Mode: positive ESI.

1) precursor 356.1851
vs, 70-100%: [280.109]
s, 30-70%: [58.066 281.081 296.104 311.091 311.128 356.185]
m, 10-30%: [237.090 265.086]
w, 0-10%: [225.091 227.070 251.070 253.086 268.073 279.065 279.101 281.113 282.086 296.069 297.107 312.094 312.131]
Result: [M]+ of C21H26NO4; a weak lead is COc1cc2c(cc1OC)-c1c(O)c(OC)cc3c1C(C2)[N+](C)(C)CC3 or something close to it. Class: Aporphines. (p = 0.52). CE 27.5.
Structure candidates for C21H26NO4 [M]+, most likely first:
Xanthoplanine, COc1cc2c(cc1O)CC1c3c(cc(OC)c(OC)c3-2)CC[N+]1(C)C (21%)
Menisperine, COc1ccc2c(c1O)-c1c(OC)c(OC)cc3c1C(C2)[N+](C)(C)CC3 (16%)
COc1cc2c(cc1OC)-c1c(O)c(OC)cc3c1C(C2)[N+](C)(C)CC3 (6%)
N-Methylcorydine, COc1cc2c3c(c1O)-c1c(ccc(OC)c1OC)CC3[N+](C)(C)CC2 (6%)
COc1ccc2c(c1O)-c1c(OC)c(OC)cc3c1C(C2)C[N+](C)(C)C3 (3%)
none of these (48%)
Peak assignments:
58.066 C3H8N+
227.070 C14H11O3+ loss of C7H15NO
237.090 C16H13O2+ loss of C5H13NO2
253.086 C16H13O3+ loss of C5H13NO
279.101 C18H15O3+ loss of C3H11NO
280.109 C18H16O3+•
296.104 C18H16O4+•
311.128 C19H19O4+ loss of C2H7N
356.185 precursor

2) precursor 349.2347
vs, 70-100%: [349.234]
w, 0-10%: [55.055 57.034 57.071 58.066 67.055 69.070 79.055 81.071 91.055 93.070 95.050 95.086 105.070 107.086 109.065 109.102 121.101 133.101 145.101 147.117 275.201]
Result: Tentative composition C19H34NaO4+. (p = 0.58). CE 27.5.
Peak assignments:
55.055 C4H7+
57.034 C3H5O+
57.071 C4H9+
67.055 C5H7+
69.070 C5H9+
79.055 C6H7+
81.071 C6H9+
91.055 C7H7+
93.070 C7H9+
95.050 C6H7O+
95.086 C7H11+
105.070 C8H9+
107.086 C8H11+
109.065 C7H9O+
109.102 C8H13+
121.101 C9H13+
133.101 C10H13+
145.101 C11H13+
147.117 C11H15+
275.201 C18H27O2+ loss of CH7NaO2
349.234 precursor

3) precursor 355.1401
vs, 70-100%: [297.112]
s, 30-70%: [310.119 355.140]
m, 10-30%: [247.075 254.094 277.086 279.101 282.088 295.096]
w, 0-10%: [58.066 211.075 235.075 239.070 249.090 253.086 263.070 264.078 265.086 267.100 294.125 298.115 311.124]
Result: Tentative composition C18H19N4O4+. CE 27.5.

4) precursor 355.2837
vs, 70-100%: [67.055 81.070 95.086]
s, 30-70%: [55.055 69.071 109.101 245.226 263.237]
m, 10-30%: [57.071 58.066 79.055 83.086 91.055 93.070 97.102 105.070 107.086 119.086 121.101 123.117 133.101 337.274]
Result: Neutral losses: H2O to 337.274. Fragments with one fitting formula: 133.101 C10H13+, 123.117 C9H15+, 121.101 C9H13+, 119.086 C9H11+, 109.101 C8H13+, 107.086 C8H11+, 105.070 C8H9+, 97.102 C7H13+, 95.086 C7H11+, 93.070 C7H9+, 91.055 C7H7+, 83.086 C6H11+, 81.070 C6H9+, 79.055 C6H7+, 69.071 C5H9+, 67.055 C5H7+, 58.066 C3H8N+, 57.071 C4H9+, 55.055 C4H7+. Commonly read as 91.055 (benzyl or tropylium), though other structures fit. CE 27.5.

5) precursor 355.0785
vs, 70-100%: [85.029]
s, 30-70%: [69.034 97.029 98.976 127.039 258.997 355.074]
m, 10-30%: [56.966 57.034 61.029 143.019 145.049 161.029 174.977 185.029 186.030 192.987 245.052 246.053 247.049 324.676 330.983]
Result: Fragments with one fitting formula: 127.039 C6H7O3+, 97.029 C5H5O2+, 85.029 C4H5O2+, 69.034 C4H5O+, 61.029 C2H5O2+, 57.034 C3H5O+. CE 27.5.

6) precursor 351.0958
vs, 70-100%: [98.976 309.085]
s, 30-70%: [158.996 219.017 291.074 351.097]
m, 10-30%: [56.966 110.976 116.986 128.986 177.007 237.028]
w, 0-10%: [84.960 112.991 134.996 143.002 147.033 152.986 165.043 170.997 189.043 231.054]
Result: Probably not a sample metabolite as such: calcium adduct ion, CaC12H23O9+. (p = 0.72). CE 27.5.

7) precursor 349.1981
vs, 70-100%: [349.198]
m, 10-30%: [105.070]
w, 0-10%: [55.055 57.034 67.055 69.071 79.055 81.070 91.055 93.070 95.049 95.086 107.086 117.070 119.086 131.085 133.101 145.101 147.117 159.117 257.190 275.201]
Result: C18H30NaO5+; most likely C18H30O5 as [M+Na]+. No structure assigned. (p = 0.81). CE 27.5.
Peak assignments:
55.055 C4H7+
57.034 C3H5O+
67.055 C5H7+
69.071 C5H9+
79.055 C6H7+
81.070 C6H9+
91.055 C7H7+
93.070 C7H9+
95.049 C6H7O+
95.086 C7H11+
105.070 C8H9+
107.086 C8H11+
117.070 C9H9+
119.086 C9H11+
131.085 C10H11+
133.101 C10H13+
145.101 C11H13+
147.117 C11H15+
159.117 C12H15+ loss of C6H15NaO5
257.190 C18H25O+ loss of H5NaO4
275.201 C18H27O2+ loss of H3NaO3
349.198 precursor

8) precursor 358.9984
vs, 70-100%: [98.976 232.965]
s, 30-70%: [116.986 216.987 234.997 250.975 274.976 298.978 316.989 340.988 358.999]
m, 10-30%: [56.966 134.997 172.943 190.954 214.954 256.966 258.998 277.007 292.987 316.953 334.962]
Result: Reads as inorganic or metal-containing ion. (p = 0.80). CE 27.5.

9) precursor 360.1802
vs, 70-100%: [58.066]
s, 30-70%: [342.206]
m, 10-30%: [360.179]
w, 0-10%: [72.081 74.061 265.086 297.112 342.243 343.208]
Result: Tentative composition C20H26NO5+. (p = 0.73). CE 27.5.
Peak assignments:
58.066 C3H8N+
72.081 C4H10N+
297.112 C18H17O4+ loss of C2H9NO
360.179 precursor

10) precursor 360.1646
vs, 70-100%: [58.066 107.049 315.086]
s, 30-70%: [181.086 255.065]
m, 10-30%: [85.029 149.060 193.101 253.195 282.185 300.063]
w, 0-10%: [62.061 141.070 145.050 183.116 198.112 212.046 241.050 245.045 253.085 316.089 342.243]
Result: Tentative composition C16H26NO8+. (p = 0.73). CE 27.5.
Peak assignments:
85.029 C4H5O2+
107.049 C7H7O+
141.070 C11H9+
145.050 C6H9O4+
149.060 C9H9O2+
181.086 C10H13O3+ loss of C6H13NO5
183.116 C14H15+ loss of C2H11NO8
193.101 C15H13+ loss of CH13NO8
198.112 C10H16NO3+ loss of C6H10O5

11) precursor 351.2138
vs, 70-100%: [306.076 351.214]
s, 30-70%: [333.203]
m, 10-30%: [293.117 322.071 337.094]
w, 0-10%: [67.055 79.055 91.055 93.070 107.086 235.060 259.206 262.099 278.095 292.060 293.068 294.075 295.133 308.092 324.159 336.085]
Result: Tentative composition C18H32NaO5+. The call may need more than this one scan. CE 27.5.

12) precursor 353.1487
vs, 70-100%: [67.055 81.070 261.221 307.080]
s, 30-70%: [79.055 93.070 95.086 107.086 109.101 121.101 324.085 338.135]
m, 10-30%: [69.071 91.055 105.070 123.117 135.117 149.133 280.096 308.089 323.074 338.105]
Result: Fragments with one fitting formula: 149.133 C11H17+, 135.117 C10H15+, 123.117 C9H15+, 121.101 C9H13+, 109.101 C8H13+, 107.086 C8H11+, 105.070 C8H9+, 95.086 C7H11+, 93.070 C7H9+, 91.055 C7H7+, 81.070 C6H9+, 79.055 C6H7+, 69.071 C5H9+, 67.055 C5H7+. Commonly read as 91.055 (benzyl or tropylium), though other structures fit. CE 27.5.

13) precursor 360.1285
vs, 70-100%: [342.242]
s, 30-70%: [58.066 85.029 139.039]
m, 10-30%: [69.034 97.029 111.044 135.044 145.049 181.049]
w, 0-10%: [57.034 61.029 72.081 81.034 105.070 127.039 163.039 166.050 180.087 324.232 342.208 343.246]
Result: Tentative composition C15H22NO9+. (p = 0.60). CE 27.5.
Peak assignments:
57.034 C3H5O+
61.029 C2H5O2+
69.034 C4H5O+
85.029 C4H5O2+
97.029 C5H5O2+
111.044 C6H7O2+
127.039 C6H7O3+
135.044 C8H7O2+
139.039 C7H7O3+
145.049 C6H9O4+
163.039 C9H7O3+ loss of C6H15NO6
166.050 C8H8NO3+ loss of C7H14O6
180.087 C6H14NO5+ loss of C9H8O4
181.049 C9H9O4+ loss of C6H13NO5

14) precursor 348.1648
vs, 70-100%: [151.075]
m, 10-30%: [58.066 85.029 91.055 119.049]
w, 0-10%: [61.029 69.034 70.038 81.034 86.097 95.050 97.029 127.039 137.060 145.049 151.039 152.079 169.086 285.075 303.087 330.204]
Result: Likely COc1cc(CCO)ccc1OC1OC(CO)C(O)C(O)C1O or a close isomer (C15H22O8, [M+NH4]+). Class: Organooxygen compounds. (p = 0.76). CE 27.5.
Structure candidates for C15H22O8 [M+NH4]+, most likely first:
COc1cc(CCO)ccc1OC1OC(CO)C(O)C(O)C1O (11%)
COc1cc(CCOC2OC(CO)C(O)C(O)C2O)ccc1O (8%)
COc1ccc(CCO)cc1OC1OC(CO)C(O)C(O)C1O (in silico) (3%)
none of these (78%)
Peak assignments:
69.034 C4H5O+
85.029 C4H5O2+
91.055 C7H7+
95.050 C6H7O+
97.029 C5H5O2+
119.049 C8H7O+
151.075 C9H11O2+ loss of C6H15NO6
169.086 C9H13O3+ loss of C6H13NO5

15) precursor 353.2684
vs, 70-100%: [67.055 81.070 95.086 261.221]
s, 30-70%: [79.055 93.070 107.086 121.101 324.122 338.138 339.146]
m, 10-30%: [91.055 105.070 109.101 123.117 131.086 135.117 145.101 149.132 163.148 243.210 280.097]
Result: A weak lead: MG 18:3, C21H36O4, [M+H]+. (p = 0.56). CE 27.5.
Peak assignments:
67.055 C5H7+
79.055 C6H7+
81.070 C6H9+
91.055 C7H7+
93.070 C7H9+
95.086 C7H11+
105.070 C8H9+
107.086 C8H11+
109.101 C8H13+
121.101 C9H13+
123.117 C9H15+
131.086 C10H11+
135.117 C10H15+
145.101 C11H13+
149.132 C11H17+
163.148 C12H19+ loss of C9H18O4
243.210 C18H27+ loss of C3H10O4
261.221 C18H29O+ loss of C3H8O3

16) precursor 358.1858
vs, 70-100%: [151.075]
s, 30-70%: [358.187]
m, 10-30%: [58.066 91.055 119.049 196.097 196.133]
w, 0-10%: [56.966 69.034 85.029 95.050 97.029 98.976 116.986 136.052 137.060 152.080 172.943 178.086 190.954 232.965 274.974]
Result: Tentative composition C17H28NO7+. (p = 0.69). CE 27.5.
Peak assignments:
58.066 C3H8N+
85.029 C4H5O2+
91.055 C7H7+
95.050 C6H7O+
119.049 C8H7O+
151.075 C9H11O2+
178.086 C10H12NO2+ loss of C7H16O5
196.097 C10H14NO3+ loss of C7H14O4
196.133 C11H18NO2+ loss of C6H10O5
358.187 precursor

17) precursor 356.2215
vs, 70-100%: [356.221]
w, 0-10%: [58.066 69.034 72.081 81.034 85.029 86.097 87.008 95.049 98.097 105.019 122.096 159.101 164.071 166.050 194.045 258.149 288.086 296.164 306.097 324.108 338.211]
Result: Neutral losses: H2O to 338.211. Fragments with one fitting formula: 122.096 C8H12N+, 105.019 C3H5O4+, 98.097 C6H12N+, 95.049 C6H7O+, 87.008 C3H3O3+, 86.097 C5H12N+, 85.029 C4H5O2+, 81.034 C5H5O+, 72.081 C4H10N+, 69.034 C4H5O+, 58.066 C3H8N+. Commonly read as 86.097 (leucine or isoleucine immonium), though other structures fit. CE 27.5.

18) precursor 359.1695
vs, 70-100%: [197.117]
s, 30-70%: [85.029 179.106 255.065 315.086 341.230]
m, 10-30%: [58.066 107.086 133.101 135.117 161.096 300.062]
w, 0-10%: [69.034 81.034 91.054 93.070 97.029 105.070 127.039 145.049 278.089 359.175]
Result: C17H27O8+; most likely C17H26O8 as [M+H]+. No structure assigned. (p = 0.77). CE 27.5.
Structure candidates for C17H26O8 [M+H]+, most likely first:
CC1(C)CC(OC2OC(CO)C(O)C(O)C2O)CC2(C)OC(=O)C=C12 (18%)
none of these (82%)
Peak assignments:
69.034 C4H5O+
81.034 C5H5O+
85.029 C4H5O2+
91.054 C7H7+
93.070 C7H9+
97.029 C5H5O2+
105.070 C8H9+
107.086 C8H11+
127.039 C6H7O3+
133.101 C10H13+
135.117 C10H15+
145.049 C6H9O4+
161.096 C11H13O+ loss of C6H14O7
179.106 C11H15O2+ loss of C6H12O6
197.117 C11H17O3+ loss of C6H10O5

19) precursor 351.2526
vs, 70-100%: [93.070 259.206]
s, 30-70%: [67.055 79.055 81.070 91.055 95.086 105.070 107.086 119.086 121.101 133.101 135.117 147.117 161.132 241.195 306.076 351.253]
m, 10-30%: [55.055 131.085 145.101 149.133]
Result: A weak lead: MG 18:4, C21H34O4, [M+H]+. (p = 0.69). CE 27.5.
Peak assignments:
55.055 C4H7+
67.055 C5H7+
79.055 C6H7+
81.070 C6H9+
91.055 C7H7+
93.070 C7H9+
95.086 C7H11+
105.070 C8H9+
107.086 C8H11+
119.086 C9H11+
121.101 C9H13+
131.085 C10H11+
133.101 C10H13+
135.117 C10H15+
145.101 C11H13+
147.117 C11H15+
149.133 C11H17+
161.132 C12H17+ loss of C9H18O4
241.195 C18H25+ loss of C3H10O4
259.206 C18H27O+ loss of C3H8O3
351.253 precursor

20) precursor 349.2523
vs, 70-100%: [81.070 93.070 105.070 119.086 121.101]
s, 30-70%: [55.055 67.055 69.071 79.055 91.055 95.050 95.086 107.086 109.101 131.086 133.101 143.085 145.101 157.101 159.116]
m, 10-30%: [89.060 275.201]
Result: Fragments with one fitting formula: 159.116 C12H15+, 157.101 C12H13+, 145.101 C11H13+, 143.085 C11H11+, 133.101 C10H13+, 131.086 C10H11+, 121.101 C9H13+, 119.086 C9H11+, 109.101 C8H13+, 107.086 C8H11+, 105.070 C8H9+, 95.086 C7H11+, 95.050 C6H7O+, 93.070 C7H9+, 91.055 C7H7+, 89.060 C4H9O2+, 81.070 C6H9+, 79.055 C6H7+, 69.071 C5H9+, 67.055 C5H7+. Commonly read as 91.055 (benzyl or tropylium), 89.060 (polyethylene glycol unit), though other structures fit. CE 27.5.

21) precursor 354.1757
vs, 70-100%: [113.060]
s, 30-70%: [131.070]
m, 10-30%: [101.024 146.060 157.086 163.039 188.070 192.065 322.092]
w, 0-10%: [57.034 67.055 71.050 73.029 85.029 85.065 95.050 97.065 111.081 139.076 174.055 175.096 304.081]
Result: C14H28NO9+; most likely C14H24O9 as [M+NH4]+. No structure assigned. (p = 0.90). CE 27.5.
Peak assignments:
57.034 C3H5O+
67.055 C5H7+
71.050 C4H7O+
73.029 C3H5O2+
85.029 C4H5O2+
85.065 C5H9O+
95.050 C6H7O+
97.065 C6H9O+
101.024 C4H5O3+
111.081 C7H11O+
113.060 C6H9O2+
131.070 C6H11O3+
139.076 C8H11O2+
157.086 C8H13O3+ loss of C6H15NO6
163.039 C9H7O3+ loss of C5H21NO6
174.055 C10H8NO2+ loss of C4H20O7
175.096 C8H15O4+ loss of C6H13NO5
188.070 C11H10NO2+ loss of C3H18O7

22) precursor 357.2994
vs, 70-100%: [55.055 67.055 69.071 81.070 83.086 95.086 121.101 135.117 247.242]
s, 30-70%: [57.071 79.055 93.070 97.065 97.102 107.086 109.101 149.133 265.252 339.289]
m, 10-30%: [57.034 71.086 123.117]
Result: A weak lead: MG 18:1, C21H40O4, [M+H]+. (p = 0.51). CE 27.5.
Peak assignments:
55.055 C4H7+
57.034 C3H5O+
57.071 C4H9+
67.055 C5H7+
69.071 C5H9+
71.086 C5H11+
79.055 C6H7+
81.070 C6H9+
83.086 C6H11+
93.070 C7H9+
95.086 C7H11+
97.065 C6H9O+
97.102 C7H13+
107.086 C8H11+
109.101 C8H13+
121.101 C9H13+
123.117 C9H15+
135.117 C10H15+
149.133 C11H17+
247.242 C18H31+ loss of C3H10O4
265.252 C18H33O+ loss of C3H8O3
339.289 C21H39O3+ loss of H2O

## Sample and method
Organism listed for the study: Aconitum carmichaelii
MS platform: Q Exactive
Title: Reference metabolome of Aconitum carmichaelii, several tissues, redundant spectra removed
